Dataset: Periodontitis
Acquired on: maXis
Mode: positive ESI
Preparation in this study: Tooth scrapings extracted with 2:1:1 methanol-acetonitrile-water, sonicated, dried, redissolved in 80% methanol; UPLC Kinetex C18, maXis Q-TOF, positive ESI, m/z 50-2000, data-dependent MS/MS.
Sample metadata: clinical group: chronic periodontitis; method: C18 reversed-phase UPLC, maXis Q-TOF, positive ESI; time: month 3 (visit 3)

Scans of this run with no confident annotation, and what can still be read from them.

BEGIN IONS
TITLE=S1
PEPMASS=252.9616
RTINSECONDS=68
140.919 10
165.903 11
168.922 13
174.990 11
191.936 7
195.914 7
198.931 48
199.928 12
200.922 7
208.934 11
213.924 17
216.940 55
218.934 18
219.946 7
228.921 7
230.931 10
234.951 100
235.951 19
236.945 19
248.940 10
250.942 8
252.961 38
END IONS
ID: Likely inorganic or metal-containing ion. This scan alone may not settle the call. Confidence 0.78.

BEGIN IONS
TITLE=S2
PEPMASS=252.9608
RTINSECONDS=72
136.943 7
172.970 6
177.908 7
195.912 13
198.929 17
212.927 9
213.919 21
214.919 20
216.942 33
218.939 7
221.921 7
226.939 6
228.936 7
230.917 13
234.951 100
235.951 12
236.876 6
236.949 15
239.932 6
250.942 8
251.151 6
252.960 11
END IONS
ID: Likely inorganic or metal-containing ion. This scan alone may not settle the call. Confidence 0.74.

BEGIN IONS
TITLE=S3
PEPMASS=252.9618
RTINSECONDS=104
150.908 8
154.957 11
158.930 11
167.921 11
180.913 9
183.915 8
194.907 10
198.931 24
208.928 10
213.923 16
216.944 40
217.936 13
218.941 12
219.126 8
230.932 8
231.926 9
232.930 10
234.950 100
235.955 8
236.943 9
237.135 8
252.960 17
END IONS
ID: Likely inorganic or metal-containing ion. This scan alone may not settle the call. Confidence 0.77.

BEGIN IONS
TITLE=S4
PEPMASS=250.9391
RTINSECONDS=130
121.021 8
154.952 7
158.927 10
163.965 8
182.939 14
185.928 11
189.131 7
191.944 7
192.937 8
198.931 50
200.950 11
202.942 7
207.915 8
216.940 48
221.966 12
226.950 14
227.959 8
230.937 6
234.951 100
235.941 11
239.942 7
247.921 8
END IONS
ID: Likely inorganic or metal-containing ion. This scan alone may not settle the call. Confidence 0.78.

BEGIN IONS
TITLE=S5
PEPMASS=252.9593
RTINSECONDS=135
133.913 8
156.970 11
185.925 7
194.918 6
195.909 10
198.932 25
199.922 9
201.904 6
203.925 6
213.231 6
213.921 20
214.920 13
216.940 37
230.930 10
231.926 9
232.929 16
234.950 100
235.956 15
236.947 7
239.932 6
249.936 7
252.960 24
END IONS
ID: Likely inorganic or metal-containing ion. This scan alone may not settle the call. Confidence 0.65.

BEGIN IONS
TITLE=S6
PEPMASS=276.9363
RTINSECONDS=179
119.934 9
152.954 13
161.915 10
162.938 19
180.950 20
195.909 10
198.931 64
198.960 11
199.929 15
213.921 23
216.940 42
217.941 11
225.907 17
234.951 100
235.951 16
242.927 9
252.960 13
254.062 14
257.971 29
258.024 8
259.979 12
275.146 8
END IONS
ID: Likely inorganic or metal-containing ion. Confidence 0.80.

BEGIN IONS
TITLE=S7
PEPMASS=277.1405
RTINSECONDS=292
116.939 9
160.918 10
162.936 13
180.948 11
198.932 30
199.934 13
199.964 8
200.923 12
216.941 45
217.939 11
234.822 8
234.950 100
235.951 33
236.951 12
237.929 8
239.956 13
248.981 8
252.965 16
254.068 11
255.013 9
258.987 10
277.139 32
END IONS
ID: Likely inorganic or metal-containing ion. This scan alone may not settle the call. Confidence 0.77.

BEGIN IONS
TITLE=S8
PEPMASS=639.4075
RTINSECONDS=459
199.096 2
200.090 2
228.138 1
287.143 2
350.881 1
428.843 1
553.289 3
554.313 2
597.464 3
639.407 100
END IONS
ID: Ion formula probably C33H60NaO10+.

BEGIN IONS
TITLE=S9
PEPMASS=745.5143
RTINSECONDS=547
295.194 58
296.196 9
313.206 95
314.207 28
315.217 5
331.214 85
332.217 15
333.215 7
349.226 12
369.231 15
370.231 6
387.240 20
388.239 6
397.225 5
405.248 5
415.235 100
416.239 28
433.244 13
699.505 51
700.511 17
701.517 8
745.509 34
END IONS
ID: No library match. Formula candidates: C46H69N2O6+ (100% of fragment height). Neutral losses: CH2O2 to 699.505.

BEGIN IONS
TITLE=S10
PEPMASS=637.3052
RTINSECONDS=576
116.063 4
147.119 10
175.010 4
239.043 10 C4H17O7P2+
260.987 5 C12H7O3P2+
337.022 43
338.023 5
393.084 30 C15H23O8P2+
394.094 13
469.117 7 C21H27O8P2+
470.120 4
525.177 28 C25H35O8P2+
526.191 6
581.247 47 C29H43O8P2+ loss of C4H8
581.314 4 C31H51O6P2+ loss of C2O2
582.243 22
585.628 4
606.393 6
606.885 7
607.426 4
635.410 4
637.306 100 precursor
END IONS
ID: Ion formula probably C33H51O8P2+. Confidence 0.58.
Structure candidates for C33H50O8P2 [M+H]+, most likely first: CC(C)(C)c1ccc(OP2(=O)OCC3(CO2)COP(=O)(Oc2ccc(C(C)(C)C)cc2C(C)(C)C)OC3)c(C(C)(C)C)c1: 0.47; something else: 0.53

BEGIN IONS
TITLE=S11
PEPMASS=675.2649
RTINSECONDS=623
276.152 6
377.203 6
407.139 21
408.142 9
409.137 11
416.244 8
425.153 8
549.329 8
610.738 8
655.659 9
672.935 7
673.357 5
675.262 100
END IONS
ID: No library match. No formula scored well.

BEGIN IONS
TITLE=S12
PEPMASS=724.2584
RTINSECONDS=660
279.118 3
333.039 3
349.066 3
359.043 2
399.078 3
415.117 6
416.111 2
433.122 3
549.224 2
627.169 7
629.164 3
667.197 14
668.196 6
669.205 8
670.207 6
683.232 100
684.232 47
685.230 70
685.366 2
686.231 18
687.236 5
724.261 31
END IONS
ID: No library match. Formula candidates: C37H42NO14+ (98% of fragment height).

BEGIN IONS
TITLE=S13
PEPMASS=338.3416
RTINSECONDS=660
76.030 4
90.947 4
97.064 6 C6H9O+
111.081 3 C7H11O+
125.095 4 C8H13O+
128.103 4
135.114 5
139.113 3 C9H15O+
149.131 6 C11H17+
153.144 5
156.134 8
184.174 3
199.205 4 C13H27O+
220.222 4
226.215 3 C14H28NO+
237.218 5
254.247 4 C16H32NO+ loss of C6H12
269.269 3
303.303 11 C22H39+ loss of H2O + NH3
321.316 15 C22H41O+ loss of NH3
322.320 5
338.343 100 precursor
END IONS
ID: Probably FA 22:1 amide, C22H43NO, as [M+H]+. Confidence 0.90.

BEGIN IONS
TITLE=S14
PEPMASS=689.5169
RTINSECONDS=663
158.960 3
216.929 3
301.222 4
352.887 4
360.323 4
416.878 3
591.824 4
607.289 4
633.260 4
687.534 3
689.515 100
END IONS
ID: Ion formula probably C38H74O8P+. This scan alone may not settle the call.

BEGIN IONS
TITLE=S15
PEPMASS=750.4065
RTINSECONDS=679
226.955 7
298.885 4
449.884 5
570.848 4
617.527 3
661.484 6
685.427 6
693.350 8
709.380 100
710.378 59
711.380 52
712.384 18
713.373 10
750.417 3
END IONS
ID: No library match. Formula candidates: C39H60NO13+ (79% of fragment height).

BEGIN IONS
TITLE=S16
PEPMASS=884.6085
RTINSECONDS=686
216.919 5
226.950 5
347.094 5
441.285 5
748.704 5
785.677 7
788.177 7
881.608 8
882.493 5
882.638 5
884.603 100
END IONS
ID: Ion formula probably C46H87NNaO13+. This scan alone may not settle the call.

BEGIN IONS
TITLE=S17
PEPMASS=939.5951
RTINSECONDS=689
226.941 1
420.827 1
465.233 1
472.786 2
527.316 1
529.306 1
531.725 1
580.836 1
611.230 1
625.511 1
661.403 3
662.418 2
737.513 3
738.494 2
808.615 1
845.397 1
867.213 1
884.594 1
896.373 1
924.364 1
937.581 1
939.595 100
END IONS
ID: Ion formula probably C56H84NaO10+. This scan alone may not settle the call.

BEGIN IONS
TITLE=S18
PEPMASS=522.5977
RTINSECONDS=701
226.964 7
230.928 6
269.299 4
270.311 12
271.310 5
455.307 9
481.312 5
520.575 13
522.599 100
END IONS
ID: Ion formula probably C36H76N+.

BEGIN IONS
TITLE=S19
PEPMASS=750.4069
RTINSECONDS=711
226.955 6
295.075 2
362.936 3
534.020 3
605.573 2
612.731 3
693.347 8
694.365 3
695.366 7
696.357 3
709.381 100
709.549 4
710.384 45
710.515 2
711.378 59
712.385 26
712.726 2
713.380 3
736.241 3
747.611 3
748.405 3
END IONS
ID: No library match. Formula candidates: C39H60NO13+ (75% of fragment height).

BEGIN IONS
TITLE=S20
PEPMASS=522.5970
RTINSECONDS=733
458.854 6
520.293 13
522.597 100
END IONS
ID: Ion formula probably C36H76N+. This scan alone may not settle the call.

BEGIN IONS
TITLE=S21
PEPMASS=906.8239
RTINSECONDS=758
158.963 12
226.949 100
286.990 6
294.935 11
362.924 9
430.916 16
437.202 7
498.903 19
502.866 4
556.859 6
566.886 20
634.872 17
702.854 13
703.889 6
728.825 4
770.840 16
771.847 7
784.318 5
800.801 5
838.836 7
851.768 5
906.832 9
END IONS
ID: Likely salt cluster ion: C13H13O26Na14+. Confidence 0.90.

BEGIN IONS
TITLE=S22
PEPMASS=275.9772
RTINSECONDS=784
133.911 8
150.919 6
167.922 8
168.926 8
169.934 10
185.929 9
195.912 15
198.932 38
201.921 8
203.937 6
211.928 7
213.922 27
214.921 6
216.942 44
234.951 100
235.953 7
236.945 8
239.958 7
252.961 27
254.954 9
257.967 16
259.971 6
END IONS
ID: Likely inorganic or metal-containing ion. Confidence 0.80.
